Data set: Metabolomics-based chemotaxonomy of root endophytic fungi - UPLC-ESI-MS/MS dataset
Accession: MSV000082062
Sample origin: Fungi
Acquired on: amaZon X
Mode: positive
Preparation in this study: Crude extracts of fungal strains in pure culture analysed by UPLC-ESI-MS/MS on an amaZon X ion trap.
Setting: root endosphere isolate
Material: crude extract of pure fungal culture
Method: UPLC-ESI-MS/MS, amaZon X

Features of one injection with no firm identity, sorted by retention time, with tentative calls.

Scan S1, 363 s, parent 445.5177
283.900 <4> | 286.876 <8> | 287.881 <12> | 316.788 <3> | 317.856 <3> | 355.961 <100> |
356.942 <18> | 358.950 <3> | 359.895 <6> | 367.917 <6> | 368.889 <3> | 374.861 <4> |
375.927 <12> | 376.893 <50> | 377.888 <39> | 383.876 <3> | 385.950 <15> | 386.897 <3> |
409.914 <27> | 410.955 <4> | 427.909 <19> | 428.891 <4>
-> Likely inorganic or metal-containing ion.

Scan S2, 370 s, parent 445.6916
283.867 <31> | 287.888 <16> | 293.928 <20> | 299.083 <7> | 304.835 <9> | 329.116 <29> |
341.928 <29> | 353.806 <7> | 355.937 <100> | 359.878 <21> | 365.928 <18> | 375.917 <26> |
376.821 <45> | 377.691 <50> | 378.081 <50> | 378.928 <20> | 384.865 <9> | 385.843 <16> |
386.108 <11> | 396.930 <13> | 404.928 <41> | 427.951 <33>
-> Likely inorganic or metal-containing ion.

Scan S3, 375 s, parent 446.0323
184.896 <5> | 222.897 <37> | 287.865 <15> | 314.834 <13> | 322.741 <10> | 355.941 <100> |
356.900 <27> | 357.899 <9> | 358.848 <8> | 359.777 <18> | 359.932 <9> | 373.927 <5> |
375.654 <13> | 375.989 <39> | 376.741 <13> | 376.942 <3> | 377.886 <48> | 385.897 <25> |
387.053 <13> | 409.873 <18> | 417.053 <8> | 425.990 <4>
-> Likely inorganic or metal-containing ion.
